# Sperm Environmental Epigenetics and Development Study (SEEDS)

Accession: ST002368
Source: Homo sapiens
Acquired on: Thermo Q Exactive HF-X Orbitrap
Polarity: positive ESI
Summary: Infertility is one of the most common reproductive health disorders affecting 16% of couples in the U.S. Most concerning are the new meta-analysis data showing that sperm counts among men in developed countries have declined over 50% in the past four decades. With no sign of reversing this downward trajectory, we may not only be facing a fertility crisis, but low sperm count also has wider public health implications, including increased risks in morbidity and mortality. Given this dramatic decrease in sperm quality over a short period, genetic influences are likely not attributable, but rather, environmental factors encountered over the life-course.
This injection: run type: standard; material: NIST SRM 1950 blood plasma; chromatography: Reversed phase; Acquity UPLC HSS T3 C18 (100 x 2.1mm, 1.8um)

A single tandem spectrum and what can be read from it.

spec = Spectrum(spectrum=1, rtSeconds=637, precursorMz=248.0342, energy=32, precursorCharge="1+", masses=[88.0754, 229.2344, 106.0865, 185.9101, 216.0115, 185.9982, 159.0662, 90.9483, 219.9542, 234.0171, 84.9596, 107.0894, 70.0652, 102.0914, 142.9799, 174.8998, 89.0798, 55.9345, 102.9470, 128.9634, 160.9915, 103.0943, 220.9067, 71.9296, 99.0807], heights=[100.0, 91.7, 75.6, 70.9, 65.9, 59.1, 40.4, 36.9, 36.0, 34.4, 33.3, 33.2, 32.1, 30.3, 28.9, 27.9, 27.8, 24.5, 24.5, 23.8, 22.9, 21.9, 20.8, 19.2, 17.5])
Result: Reads as inorganic or metal-containing ion. A better scan would help confirm this.
